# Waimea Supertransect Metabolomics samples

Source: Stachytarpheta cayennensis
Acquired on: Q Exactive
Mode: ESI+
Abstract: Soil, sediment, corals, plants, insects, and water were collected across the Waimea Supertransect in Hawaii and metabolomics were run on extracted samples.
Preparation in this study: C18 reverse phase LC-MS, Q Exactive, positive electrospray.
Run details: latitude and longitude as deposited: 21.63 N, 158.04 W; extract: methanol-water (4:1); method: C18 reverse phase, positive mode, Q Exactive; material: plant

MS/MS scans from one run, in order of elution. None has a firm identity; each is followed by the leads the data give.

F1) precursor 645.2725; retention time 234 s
(81.071) 39 C6H9+; (93.070) 48 C7H9+; (95.086) 68 C7H11+; (105.070) 65 C8H9+; (107.086) 91 C8H11+; (109.101) 95 C8H13+; (127.039) 39 C6H7O3+; (151.000) 79 C5H4NaO4+; (155.031) 64 C5H8NaO4+; (163.075) 106 C10H11O2+; (181.011) 42 C6H6NaO5+; (191.071) 45 C11H11O3+; (199.022) 110 C6H8NaO6+; (217.033) 47 C6H10NaO7+; (229.031) 42 C7H10NaO7+; (231.048) 57 C7H12NaO7+; (235.043) 89 C6H12NaO8+; (243.172) 58 C15H24NaO+; (245.188) 67 C15H26NaO+; (261.183) 227 C15H26NaO2+; (401.195) 79 C21H30NaO6+; (403.209) 77 C21H32NaO6+; (419.204) 127 C21H32NaO7+; (421.219) 56 C21H34NaO7+; (426.002) 40; (433.218) 51; (435.236) 108 C22H36NaO7+; (437.213) 134; (439.232) 78 C23H35O8+; (451.229) 274; (453.248) 91 C24H37O8+ (C4H9NaO7 lost); (455.223) 69; (469.240) 312 C22H38NaO9+ (C6H8O6 lost); (595.237) 76; (627.265) 55; (645.271) 1000 C28H46NaO15+ precursor
Interpretation: Ion C28H46NaO15+, likely [M+Na]+ of C28H46O15; structure open. Confidence 0.77.

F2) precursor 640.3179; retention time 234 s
(79.055) 71 C6H7+; (81.070) 366 C6H9+; (85.029) 39; (91.055) 84 C7H7+; (93.070) 253 C7H9+; (95.050) 24; (95.086) 553 C7H11+; (97.102) 23; (105.070) 382 C8H9+; (107.086) 583 C8H11+; (109.102) 480 C8H13+; (119.086) 336 C9H11+; (121.101) 202 C9H13+; (123.117) 110 C9H15+; (133.101) 267 C10H13+; (135.117) 125 C10H15+; (141.018) 50 C6H5O4+; (147.117) 566 C11H15+; (149.133) 34; (159.029) 33; (159.118) 33; (161.132) 203 C12H17+; (163.148) 138 C12H19+; (173.044) 53 C7H9O5+; (175.148) 105 C13H19+; (201.165) 27; (203.179) 1000 C15H23+; (221.191) 34
Interpretation: Ion C28H50NO15+, likely [M+NH4]+ of C28H46O15; structure open. This ion alone may not settle the call. Confidence 0.72.

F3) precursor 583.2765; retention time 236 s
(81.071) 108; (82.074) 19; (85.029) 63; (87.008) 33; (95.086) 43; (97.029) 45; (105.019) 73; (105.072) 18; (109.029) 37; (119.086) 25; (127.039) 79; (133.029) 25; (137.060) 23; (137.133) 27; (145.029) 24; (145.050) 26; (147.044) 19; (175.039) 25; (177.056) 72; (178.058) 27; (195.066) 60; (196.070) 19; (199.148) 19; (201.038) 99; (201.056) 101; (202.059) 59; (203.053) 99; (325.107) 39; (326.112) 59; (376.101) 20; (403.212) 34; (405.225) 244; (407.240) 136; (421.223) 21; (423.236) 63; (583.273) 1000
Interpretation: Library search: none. No confident formula. Low-mass fragments fit 145.050 C6H9O4+, 137.133 C10H17+, 127.039 C6H7O3+, 119.086 C9H11+, 109.029 C6H5O2+, 105.019 C3H5O4+.

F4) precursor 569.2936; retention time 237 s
(85.029) 12; (93.071) 11; (111.045) 15; (119.086) 12; (163.076) 34 C10H11O2+; (175.078) 16; (185.044) 16; (187.058) 11; (201.038) 22 C6H10NaO6+; (201.959) 11; (203.052) 51 C6H12NaO6+; (340.802) 12; (389.229) 77 C21H34NaO5+ (C6H12O6 lost); (391.245) 367 C21H36NaO5+ (C6H10O6 lost); (407.239) 136; (423.238) 27 C23H35O7+ (C4H11NaO4 lost); (569.293) 1000 C27H46NaO11+ precursor
Interpretation: Ion C27H46NaO11+, likely [M+Na]+ of C27H46O11; structure open. Confidence 0.89.

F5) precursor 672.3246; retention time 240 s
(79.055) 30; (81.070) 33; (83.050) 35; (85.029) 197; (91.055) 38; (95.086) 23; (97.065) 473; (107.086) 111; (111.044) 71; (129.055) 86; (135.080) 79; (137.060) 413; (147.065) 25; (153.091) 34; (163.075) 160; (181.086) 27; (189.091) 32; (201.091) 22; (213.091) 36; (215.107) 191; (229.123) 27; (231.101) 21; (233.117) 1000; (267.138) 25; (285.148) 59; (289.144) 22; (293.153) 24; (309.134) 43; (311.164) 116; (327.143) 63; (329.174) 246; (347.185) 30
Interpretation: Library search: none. No confident formula. Low-mass fragments fit 135.080 C9H11O+, 129.055 C6H9O3+, 111.044 C6H7O2+, 107.086 C8H11+, 97.065 C6H9O+, 85.029 C4H5O2+.

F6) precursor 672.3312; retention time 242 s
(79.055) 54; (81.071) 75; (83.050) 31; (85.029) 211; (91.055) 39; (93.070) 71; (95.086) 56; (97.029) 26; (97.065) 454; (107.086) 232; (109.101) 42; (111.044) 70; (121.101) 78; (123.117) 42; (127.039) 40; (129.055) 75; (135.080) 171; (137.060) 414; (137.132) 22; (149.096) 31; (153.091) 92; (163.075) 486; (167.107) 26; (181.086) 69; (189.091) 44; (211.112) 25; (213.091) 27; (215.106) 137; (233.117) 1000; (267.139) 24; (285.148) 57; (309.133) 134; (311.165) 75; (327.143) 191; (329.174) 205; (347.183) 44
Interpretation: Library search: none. Tentative formulas, best first: C43H46NO6+ (score 0.62, explains 89%). If right, neutral C43H45NO6, [M+H]+. If C43H46NO6+: peaks explained: 329.174 C20H25O4+, 311.165 C20H23O3+, 309.133 C16H21O6+, 285.148 C18H21O3+, 233.117 C14H17O3+, 215.106 C14H15O2+, 189.091 C12H13O2+, 181.086 C10H13O3+, 163.075 C10H11O2+, 153.091 C9H13O2+, 137.060 C8H9O2+, 135.080 C9H11O+, 129.055 C6H9O3+, 127.039 C6H7O3+, 123.117 C9H15+, 121.101 C9H13+, 111.044 C6H7O2+, 109.101 C8H13+, 107.086 C8H11+, 97.065 C6H9O+, 95.086 C7H11+, 93.070 C7H9+, 85.029 C4H5O2+, 81.071 C6H9+, 79.055 C6H7+.

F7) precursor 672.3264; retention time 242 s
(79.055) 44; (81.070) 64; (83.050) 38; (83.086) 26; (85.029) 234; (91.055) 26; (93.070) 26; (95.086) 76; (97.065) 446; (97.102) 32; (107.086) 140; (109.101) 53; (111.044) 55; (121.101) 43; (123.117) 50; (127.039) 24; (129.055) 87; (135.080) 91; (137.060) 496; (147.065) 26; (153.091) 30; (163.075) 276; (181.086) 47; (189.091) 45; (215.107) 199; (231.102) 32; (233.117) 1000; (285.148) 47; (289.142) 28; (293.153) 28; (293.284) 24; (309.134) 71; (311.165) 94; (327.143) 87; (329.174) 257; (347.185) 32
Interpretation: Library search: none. No confident formula. Low-mass fragments fit 135.080 C9H11O+, 129.055 C6H9O3+, 111.044 C6H7O2+, 109.101 C8H13+, 107.086 C8H11+, 97.065 C6H9O+, 95.086 C7H11+, 85.029 C4H5O2+.

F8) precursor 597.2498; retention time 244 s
(81.070) 138 C6H9+; (85.029) 46 C4H5O2+; (93.070) 88 C7H9+; (95.086) 127 C7H11+; (96.089) 61; (105.070) 128 C8H9+; (106.074) 40; (107.086) 167 C8H11+; (109.102) 124 C8H13+; (119.086) 80 C9H11+; (123.116) 38; (133.101) 64 C10H13+; (147.044) 101 C9H7O2+; (147.117) 125 C11H15+; (148.120) 77; (149.060) 115 C9H9O2+; (159.044) 121 C10H7O2+; (161.133) 43 C12H17+; (163.038) 40; (177.055) 320 C10H9O3+; (181.049) 46 C9H9O4+; (191.070) 571 C11H11O3+; (195.065) 216 C10H11O4+; (201.038) 47 C6H10NaO6+; (203.052) 49 C6H12NaO6+; (203.179) 99 C15H23+; (204.183) 170; (209.081) 275 C11H13O4+; (215.016) 111 C6H8NaO7+; (225.259) 48; (328.401) 42; (405.224) 1000 C21H34NaO6+ (C6H8O7 lost); (407.241) 112 C21H36NaO6+ (C6H6O7 lost); (417.188) 84 C21H30NaO7+ (C6H12O6 lost); (419.203) 84; (597.251) 661 C27H42NaO13+ precursor
Interpretation: Ion C27H42NaO13+, likely [M+Na]+ of C27H42O13; structure open. A better scan would help confirm this. Confidence 0.75.

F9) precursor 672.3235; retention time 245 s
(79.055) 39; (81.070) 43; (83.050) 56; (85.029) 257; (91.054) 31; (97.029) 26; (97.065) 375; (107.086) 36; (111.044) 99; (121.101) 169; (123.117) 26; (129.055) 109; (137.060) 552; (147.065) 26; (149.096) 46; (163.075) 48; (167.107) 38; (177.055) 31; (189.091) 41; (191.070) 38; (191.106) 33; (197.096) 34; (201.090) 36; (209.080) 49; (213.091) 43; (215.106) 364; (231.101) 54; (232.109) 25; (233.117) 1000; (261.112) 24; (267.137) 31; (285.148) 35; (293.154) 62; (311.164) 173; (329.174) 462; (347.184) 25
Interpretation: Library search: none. Tentative formulas, best first: C32H50NO14+ (score 0.27, explains 91%). Low-mass fragments fit 129.055 C6H9O3+, 121.101 C9H13+, 111.044 C6H7O2+, 97.065 C6H9O+, 85.029 C4H5O2+.

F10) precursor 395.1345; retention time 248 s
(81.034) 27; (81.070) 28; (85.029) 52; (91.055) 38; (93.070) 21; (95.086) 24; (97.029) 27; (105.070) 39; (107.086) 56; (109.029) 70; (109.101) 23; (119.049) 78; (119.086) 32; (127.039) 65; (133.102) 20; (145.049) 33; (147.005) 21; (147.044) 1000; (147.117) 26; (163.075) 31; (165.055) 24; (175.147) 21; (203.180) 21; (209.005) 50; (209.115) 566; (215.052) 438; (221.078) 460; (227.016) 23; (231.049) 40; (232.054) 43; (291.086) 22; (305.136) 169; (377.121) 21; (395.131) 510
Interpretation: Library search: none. No confident formula. Low-mass fragments fit 127.039 C6H7O3+, 109.029 C6H5O2+, 107.086 C8H11+, 85.029 C4H5O2+.

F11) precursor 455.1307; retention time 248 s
(147.044) 44 C9H7O2+; (189.164) 24; (197.021) 201 C10H6NaO3+; (198.029) 223 C10H7NaO3+•; (199.036) 136 C10H8NaO3+; (202.060) 35; (203.180) 24; (229.047) 1000 C11H10NaO4+; (230.055) 31; (231.063) 194 C11H12NaO4+; (247.057) 58; (248.081) 23; (276.075) 28; (317.078) 22; (345.074) 33; (373.068) 224; (377.098) 94; (387.084) 21; (405.094) 281; (409.126) 50 C21H22NaO7+ (CH2O2 lost); (419.109) 26; (423.105) 201 C21H20NaO8+ (CH4O lost); (437.064) 25; (437.120) 342 C22H22NaO8+ (H2O lost); (455.132) 179 C22H24NaO9+ precursor
Interpretation: Ion formula probably C22H24NaO9+. Confidence 0.66.

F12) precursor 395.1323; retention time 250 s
(81.034) 28; (81.070) 43 C6H9+; (85.029) 28; (93.071) 33; (95.086) 46 C7H11+; (97.029) 23; (105.070) 30; (107.086) 41 C8H11+; (109.029) 42 C6H5O2+; (109.102) 29; (119.050) 75 C8H7O+; (119.086) 56 C9H11+; (121.101) 36; (123.117) 22; (127.039) 40; (133.101) 43 C10H13+; (147.044) 592 C9H7O2+; (147.116) 43 C11H15+; (163.076) 24; (165.054) 22; (175.148) 23; (203.067) 30; (203.180) 46; (209.005) 95 C7H6NaO6+ (C10H18O3 lost); (209.115) 1000 C10H18NaO3+ (C7H6O6 lost); (215.053) 562 C7H12NaO6+ (C10H12O3 lost); (221.078) 428 C10H14NaO4+ (C7H10O5 lost); (227.016) 37; (305.135) 168 C15H22NaO5+ (C2H2O4 lost); (377.122) 21; (395.131) 582 C17H24NaO9+ precursor
Interpretation: Ion formula probably C17H24NaO9+. Confidence 0.61.

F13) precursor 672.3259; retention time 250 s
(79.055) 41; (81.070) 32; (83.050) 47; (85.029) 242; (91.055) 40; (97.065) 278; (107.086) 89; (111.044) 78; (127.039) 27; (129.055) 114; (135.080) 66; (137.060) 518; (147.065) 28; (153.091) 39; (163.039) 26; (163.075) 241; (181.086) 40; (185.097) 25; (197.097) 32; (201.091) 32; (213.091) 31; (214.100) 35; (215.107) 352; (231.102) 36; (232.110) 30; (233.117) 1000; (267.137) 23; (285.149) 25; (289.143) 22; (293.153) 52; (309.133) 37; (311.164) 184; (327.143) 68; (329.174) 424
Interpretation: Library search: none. Tentative formulas, best first: C29H56NO12P2+ (score 0.11, explains 97%). Low-mass fragments fit 135.080 C9H11O+, 129.055 C6H9O3+, 111.044 C6H7O2+, 107.086 C8H11+, 97.065 C6H9O+, 85.029 C4H5O2+.

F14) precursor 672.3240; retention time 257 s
(79.055) 40; (81.070) 48 C6H9+; (83.050) 68 C5H7O+; (85.029) 261 C4H5O2+; (91.055) 43 C7H7+; (93.070) 26; (97.065) 192 C6H9O+; (105.070) 26; (107.086) 186 C8H11+; (111.044) 67 C6H7O2+; (127.039) 36; (129.055) 105 C6H9O3+; (135.081) 154 C9H11O+; (137.060) 521 C8H9O2+; (147.044) 48 C9H7O2+; (153.091) 88 C9H13O2+; (163.075) 397 C10H11O2+; (179.070) 42 C10H11O3+; (181.086) 49 C10H13O3+; (197.096) 29; (215.106) 319 C14H15O2+; (231.101) 82 C14H15O3+; (232.109) 79; (233.117) 1000 C14H17O3+; (261.112) 36; (283.167) 35; (283.264) 36; (309.134) 97 C16H21O6+; (311.164) 217 C20H23O3+; (327.144) 107 C16H23O7+; (329.175) 503 C20H25O4+
Interpretation: Ion formula probably C32H50NO14+. This ion alone may not settle the call. Confidence 0.64.

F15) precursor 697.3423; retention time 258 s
(81.034) 40 C5H5O+; (85.029) 33 C4H5O2+; (91.055) 39 C7H7+; (97.029) 33 C5H5O2+; (107.086) 70 C8H11+; (117.070) 28 C9H9+; (119.086) 79 C9H11+; (121.102) 28 C9H13+; (129.070) 29 C10H9+; (133.101) 35 C10H13+; (135.081) 69 C9H11O+; (143.968) 29; (163.075) 530 C10H11O2+; (183.092) 28; (195.066) 42 C10H11O4+; (290.245) 25; (309.134) 45 C16H21O6+; (327.145) 41 C16H23O7+; (451.195) 31 C21H32NaO9+; (469.203) 117; (487.213) 35; (697.340) 1000 C33H54NaO14+ precursor
Interpretation: Ion formula probably C33H54NaO14+. This ion alone may not settle the call. Confidence 0.62.

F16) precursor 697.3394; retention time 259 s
(81.034) 56 C5H5O+; (81.071) 54 C6H9+; (91.055) 39 C7H7+; (107.086) 58 C8H11+; (119.086) 46 C9H11+; (163.075) 339 C10H11O2+; (195.958) 31; (421.268) 38; (458.118) 39; (469.204) 243 C21H34NaO10+; (493.789) 36; (697.338) 1000 C33H54NaO14+ precursor
Interpretation: A weak lead: MGDG 24:4;O4, C33H54O14, [M+Na]+. This ion alone may not settle the call. Confidence 0.63.
